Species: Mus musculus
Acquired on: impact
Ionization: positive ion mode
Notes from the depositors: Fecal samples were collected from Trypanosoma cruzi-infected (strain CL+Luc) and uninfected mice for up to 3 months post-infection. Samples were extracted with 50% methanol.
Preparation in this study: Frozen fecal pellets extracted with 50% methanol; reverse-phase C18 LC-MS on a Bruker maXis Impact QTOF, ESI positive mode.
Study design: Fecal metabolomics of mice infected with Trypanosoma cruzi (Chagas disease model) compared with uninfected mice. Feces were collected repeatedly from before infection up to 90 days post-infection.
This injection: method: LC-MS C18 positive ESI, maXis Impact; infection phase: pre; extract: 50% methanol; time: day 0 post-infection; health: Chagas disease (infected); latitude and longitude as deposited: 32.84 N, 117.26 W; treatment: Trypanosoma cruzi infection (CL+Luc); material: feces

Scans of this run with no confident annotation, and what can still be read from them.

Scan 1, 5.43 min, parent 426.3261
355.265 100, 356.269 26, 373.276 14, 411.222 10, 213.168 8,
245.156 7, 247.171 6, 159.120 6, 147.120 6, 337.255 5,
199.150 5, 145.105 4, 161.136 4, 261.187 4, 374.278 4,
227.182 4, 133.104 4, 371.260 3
Tentatively cholic acid, CC(CCC(=O)O)C1CCC2C3C(O)CC4CC(O)CCC4(C)C3CC(O)C12C or a related isomer (C24H40O5, [M+NH4]+). Likely class: Steroids and steroid derivatives. This scan alone may not settle the call.
Chance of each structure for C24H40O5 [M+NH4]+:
  cholic acid, CC(CCC(=O)O)C1CCC2C3C(O)CC4CC(O)CCC4(C)C3CC(O)C12C, p=0.09
  1,3,12-Trihydroxycholan-24-oic acid, CC(CCC(=O)O)C1CCC2C3CCC4CC(O)CC(O)C4(C)C3CC(O)C12C, p=0.05
  CC(CCC(=O)O)C1CC(O)C2C3CCC4CC(O)CCC4(C)C3C(O)CC12C, p=0.03
  not listed, p=0.83

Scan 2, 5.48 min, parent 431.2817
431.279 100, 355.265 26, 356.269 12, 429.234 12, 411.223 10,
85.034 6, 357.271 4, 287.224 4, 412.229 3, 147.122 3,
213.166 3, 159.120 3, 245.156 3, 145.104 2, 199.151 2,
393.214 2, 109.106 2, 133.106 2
Composition C24H40NaO5+; not identified further. This scan alone may not settle the call.

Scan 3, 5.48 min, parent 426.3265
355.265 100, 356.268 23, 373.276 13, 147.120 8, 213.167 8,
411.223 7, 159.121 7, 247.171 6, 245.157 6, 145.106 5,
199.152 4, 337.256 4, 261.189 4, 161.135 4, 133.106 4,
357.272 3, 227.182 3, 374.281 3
Tentatively cholic acid, CC(CCC(=O)O)C1CCC2C3C(O)CC4CC(O)CCC4(C)C3CC(O)C12C or a related isomer (C24H40O5, [M+NH4]+). Likely class: Steroids and steroid derivatives. This scan alone may not settle the call.
Chance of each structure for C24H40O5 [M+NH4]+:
  cholic acid, CC(CCC(=O)O)C1CCC2C3C(O)CC4CC(O)CCC4(C)C3CC(O)C12C, p=0.09
  1,3,12-Trihydroxycholan-24-oic acid, CC(CCC(=O)O)C1CCC2C3CCC4CC(O)CC(O)C4(C)C3CC(O)C12C, p=0.05
  CC(CCC(=O)O)C1CC(O)C2C3CCC4CC(O)CCC4(C)C3C(O)CC12C, p=0.03
  not listed, p=0.83

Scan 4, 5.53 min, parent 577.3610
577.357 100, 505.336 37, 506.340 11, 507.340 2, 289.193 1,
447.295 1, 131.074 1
C27H54NaO11+; most likely C27H54O11 as [M+Na]+. No structure assigned. This ion alone may not settle the call.

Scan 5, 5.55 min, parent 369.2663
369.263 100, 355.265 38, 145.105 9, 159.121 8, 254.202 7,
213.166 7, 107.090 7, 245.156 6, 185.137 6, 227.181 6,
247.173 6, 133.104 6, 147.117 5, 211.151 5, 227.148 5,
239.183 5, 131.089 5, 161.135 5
Composition C21H37O5+; not identified further. This ion alone may not settle the call.

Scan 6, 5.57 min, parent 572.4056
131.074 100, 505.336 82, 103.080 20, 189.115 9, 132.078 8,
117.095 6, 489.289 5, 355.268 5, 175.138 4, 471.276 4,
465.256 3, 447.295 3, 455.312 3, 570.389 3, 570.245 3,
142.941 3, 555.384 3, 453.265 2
Ion formula probably C27H58NO11+. This scan alone may not settle the call.

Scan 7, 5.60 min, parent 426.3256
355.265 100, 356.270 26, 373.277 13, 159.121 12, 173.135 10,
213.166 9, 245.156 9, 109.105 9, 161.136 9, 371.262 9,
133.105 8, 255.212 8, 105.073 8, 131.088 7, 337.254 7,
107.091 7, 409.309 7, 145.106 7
Tentatively cholic acid, CC(CCC(=O)O)C1CCC2C3C(O)CC4CC(O)CCC4(C)C3CC(O)C12C or a related isomer (C24H40O5, [M+NH4]+).
Chance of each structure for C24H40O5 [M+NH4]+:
  cholic acid, CC(CCC(=O)O)C1CCC2C3C(O)CC4CC(O)CCC4(C)C3CC(O)C12C, p=0.38
  Muricholic acid, CC(CCC(=O)O)C1CCC2C3C(O)C(O)C4CC(O)CCC4(C)C3CCC12C, p=0.10
  CC(CCC(=O)O)C1CC(O)C2C3CCC4CC(O)CCC4(C)C3C(O)CC12C, p=0.04
  CC(CCC(=O)O)C1CCC2C3C(O)CC4CC(O)CCC4(C)C3C(O)CC12C, p=0.04
  avicholic acid, CC(CCC(=O)O)C1C(O)CC2C3C(O)CC4CC(O)CCC4(C)C3CCC21C, p=0.04
  not listed, p=0.40

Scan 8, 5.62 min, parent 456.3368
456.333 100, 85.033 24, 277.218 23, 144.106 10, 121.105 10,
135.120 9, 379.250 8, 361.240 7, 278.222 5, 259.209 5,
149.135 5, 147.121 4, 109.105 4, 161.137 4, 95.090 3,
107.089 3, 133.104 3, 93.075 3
Ion formula probably C25H46NO6+.

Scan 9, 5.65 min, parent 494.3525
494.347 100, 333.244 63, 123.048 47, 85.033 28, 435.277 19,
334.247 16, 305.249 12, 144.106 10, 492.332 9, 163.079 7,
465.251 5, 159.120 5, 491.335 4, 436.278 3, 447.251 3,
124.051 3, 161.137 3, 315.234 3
Precursor loses C3H9N to 435.277. Ion formula probably C28H48NO6+. This scan alone may not settle the call.

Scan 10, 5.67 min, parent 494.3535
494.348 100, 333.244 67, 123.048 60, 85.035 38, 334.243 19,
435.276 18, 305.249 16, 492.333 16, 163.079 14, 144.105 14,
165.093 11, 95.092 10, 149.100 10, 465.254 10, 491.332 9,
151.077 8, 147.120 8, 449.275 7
Ion formula probably C28H48NO6+. This scan alone may not settle the call.

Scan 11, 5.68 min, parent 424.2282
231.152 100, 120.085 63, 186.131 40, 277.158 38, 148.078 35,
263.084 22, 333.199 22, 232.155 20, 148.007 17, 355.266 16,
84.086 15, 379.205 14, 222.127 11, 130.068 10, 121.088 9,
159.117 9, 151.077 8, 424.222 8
Precursor loses CH3NO to 379.205. Ion formula probably C24H30N3O4+. This scan alone may not settle the call.

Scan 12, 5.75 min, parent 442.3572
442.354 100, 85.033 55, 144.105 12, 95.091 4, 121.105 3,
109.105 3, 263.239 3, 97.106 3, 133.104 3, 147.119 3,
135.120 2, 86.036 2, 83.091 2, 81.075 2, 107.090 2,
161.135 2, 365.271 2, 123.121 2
Ion formula probably C25H48NO5+. This scan alone may not settle the call.

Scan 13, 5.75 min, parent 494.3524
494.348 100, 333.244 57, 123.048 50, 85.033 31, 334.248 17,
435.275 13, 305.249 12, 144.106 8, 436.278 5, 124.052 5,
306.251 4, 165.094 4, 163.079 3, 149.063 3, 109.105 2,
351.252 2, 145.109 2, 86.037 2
Ion formula probably C28H48NO6+. This scan alone may not settle the call.

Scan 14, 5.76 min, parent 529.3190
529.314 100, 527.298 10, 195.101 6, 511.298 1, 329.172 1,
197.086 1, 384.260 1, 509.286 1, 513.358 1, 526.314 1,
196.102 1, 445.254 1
Ion formula probably C29H46NaO7+. This scan alone may not settle the call.

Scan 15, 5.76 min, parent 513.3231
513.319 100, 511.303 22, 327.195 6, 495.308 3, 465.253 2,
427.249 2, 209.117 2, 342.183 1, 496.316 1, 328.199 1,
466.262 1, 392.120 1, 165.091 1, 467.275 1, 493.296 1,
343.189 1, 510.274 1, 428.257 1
Ion formula probably C29H46NaO6+. This scan alone may not settle the call.

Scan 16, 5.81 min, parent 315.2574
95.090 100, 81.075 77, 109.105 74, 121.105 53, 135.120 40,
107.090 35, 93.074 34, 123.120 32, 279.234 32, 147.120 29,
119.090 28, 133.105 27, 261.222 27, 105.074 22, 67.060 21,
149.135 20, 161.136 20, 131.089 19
C18H35O4+; most likely C18H34O4 as [M+H]+. No structure assigned. Some main peaks are unassigned, so the spectrum may be mixed.

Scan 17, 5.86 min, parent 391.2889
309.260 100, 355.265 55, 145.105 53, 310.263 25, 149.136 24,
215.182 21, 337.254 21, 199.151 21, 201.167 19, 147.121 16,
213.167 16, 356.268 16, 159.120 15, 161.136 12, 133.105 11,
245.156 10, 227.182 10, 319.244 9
C24H39O4+; most likely C24H38O4 as [M+H]+. No structure assigned. Likely class: Steroids and steroid derivatives. This scan alone may not settle the call.

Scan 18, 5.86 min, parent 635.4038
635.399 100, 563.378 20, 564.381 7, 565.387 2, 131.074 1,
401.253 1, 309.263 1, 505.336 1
C30H60NaO12+; most likely C30H60O12 as [M+Na]+. No structure assigned. This ion alone may not settle the call.

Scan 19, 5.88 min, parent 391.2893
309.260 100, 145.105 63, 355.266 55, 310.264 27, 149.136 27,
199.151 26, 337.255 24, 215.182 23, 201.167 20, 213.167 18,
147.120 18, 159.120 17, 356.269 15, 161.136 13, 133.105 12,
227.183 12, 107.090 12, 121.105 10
Precursor loses 3 H2O to 337.255. C24H39O4+; most likely C24H38O4 as [M+H]+. No structure assigned. This scan alone may not settle the call.
Chance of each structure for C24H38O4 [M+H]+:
  Apocholic acid, CC(CCC(=O)O)C1CCC2=C3CCC4CC(O)CCC4(C)C3CC(O)C21C, p=0.30
  CC(CCC(=O)O)C1CCC2C3CCC4CCCCC4(C)C3C(=O)C(O)C12C, p=0.07
  3beta-Hydroxy-11-oxo-5beta-cholan-24-oic Acid, CC(CCC(=O)O)C1CCC2C3CCC4CC(O)CCC4(C)C3C(=O)CC12C, p=0.05
  3a,7k-chenodeoxy-cholic-acid, CC(CCC(=O)O)C1CCC2C3C(=O)CC4CC(O)CCC4(C)C3CCC12C, p=0.04
  not listed, p=0.54

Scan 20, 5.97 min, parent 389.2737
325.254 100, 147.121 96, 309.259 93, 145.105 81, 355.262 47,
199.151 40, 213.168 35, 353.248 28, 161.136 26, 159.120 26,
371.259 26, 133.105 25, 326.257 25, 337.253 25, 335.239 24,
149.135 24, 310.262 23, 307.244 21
Ion formula probably C24H37O4+. This scan alone may not settle the call.

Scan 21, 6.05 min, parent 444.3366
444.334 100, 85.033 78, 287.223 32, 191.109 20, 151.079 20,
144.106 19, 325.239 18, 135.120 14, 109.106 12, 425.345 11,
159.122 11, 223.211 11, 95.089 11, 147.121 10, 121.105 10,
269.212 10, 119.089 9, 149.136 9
Ion formula probably C24H46NO6+. Some main peaks are unassigned, so the spectrum may be mixed.

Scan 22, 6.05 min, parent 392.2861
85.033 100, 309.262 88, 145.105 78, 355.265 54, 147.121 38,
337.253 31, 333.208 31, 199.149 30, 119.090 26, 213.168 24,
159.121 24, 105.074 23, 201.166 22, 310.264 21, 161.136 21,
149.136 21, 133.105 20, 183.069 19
Ion formula probably C23H38NO4+. Some main peaks are unassigned, so the spectrum may be mixed.

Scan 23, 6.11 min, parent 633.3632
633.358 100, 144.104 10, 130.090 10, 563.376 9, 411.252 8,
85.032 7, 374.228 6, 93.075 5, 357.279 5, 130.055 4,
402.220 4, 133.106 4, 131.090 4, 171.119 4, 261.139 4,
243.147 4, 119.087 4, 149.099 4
Formula: undetermined. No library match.

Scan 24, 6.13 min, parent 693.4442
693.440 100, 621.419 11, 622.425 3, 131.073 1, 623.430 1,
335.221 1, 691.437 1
C33H66NaO13+; most likely C33H66O13 as [M+Na]+. No structure assigned. This ion alone may not settle the call.

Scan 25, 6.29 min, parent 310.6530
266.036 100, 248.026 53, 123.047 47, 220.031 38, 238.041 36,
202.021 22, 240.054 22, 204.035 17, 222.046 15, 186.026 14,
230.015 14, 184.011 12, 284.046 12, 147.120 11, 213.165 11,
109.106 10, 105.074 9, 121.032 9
Formula: undetermined. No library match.
